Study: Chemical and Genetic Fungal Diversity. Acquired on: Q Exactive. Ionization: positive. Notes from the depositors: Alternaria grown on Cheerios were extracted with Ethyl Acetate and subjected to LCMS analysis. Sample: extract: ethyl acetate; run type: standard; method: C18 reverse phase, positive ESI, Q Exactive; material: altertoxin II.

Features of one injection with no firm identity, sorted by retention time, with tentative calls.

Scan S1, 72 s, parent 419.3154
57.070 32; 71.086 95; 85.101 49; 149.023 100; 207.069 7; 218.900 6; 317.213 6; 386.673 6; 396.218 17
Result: C26H43O4+; most likely C26H42O4 as [M+H]+. No structure assigned. Class: Benzene and substituted derivatives. (p = 0.97).
Peak formulas, by exact mass: 149.023 C8H5O3+; 85.101 C6H13+; 71.086 C5H11+; 57.070 C4H9+
Chance of each structure for C26H42O4 [M+H]+: Diisononyl phthalate, CC(C)CCCCCCOC(=O)c1ccccc1C(=O)OCCCCCCC(C)C (0.30); Bis(3,5,5-trimethylhexyl) phthalate, CC(CCOC(=O)c1ccccc1C(=O)OCCC(C)CC(C)(C)C)CC(C)(C)C (0.05); bis(2,4-dimethylheptyl) benzene-1,2-dicarboxylate, CCCC(C)CC(C)COC(=O)c1ccccc1C(=O)OCC(C)CC(C)CCC (0.03); none of these (0.62)

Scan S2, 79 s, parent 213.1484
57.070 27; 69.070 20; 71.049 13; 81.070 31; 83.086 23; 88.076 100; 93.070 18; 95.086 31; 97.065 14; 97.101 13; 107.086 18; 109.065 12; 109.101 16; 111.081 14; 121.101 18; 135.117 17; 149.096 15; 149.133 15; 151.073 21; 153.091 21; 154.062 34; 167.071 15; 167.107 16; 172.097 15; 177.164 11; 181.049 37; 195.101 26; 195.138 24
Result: C12H21O3+; most likely C12H20O3 as [M+H]+. No structure assigned. (p = 0.91).
Peak formulas, by exact mass: 195.138 C12H19O2+; 167.107 C10H15O2+; 153.091 C9H13O2+; 149.133 C11H17+; 149.096 C10H13O+; 135.117 C10H15+; 121.101 C9H13+; 111.081 C7H11O+; 109.101 C8H13+; 109.065 C7H9O+; 107.086 C8H11+; 97.101 C7H13+; 97.065 C6H9O+; 95.086 C7H11+; 93.070 C7H9+; 83.086 C6H11+; 81.070 C6H9+; 71.049 C4H7O+; 69.070 C5H9+; 57.070 C4H9+

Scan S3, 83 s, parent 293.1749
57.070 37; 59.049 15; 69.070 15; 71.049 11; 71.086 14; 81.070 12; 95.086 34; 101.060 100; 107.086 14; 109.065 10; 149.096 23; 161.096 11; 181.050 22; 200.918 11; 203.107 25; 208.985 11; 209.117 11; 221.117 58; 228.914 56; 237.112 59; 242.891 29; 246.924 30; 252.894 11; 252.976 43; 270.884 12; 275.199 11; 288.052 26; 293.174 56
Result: C17H25O4+; most likely C17H24O4 as [M+H]+. No structure assigned. (p = 0.79).
Peak formulas, by exact mass: 293.174 precursor; 237.112 C13H17O4+; 221.117 C13H17O3+; 209.117 C12H17O3+; 203.107 C13H15O2+; 181.050 C9H9O4+; 161.096 C11H13O+; 149.096 C10H13O+; 109.065 C7H9O+; 107.086 C8H11+; 101.060 C5H9O2+; 95.086 C7H11+; 81.070 C6H9+; 71.086 C5H11+; 71.049 C4H7O+; 69.070 C5H9+; 59.049 C3H7O+; 57.070 C4H9+
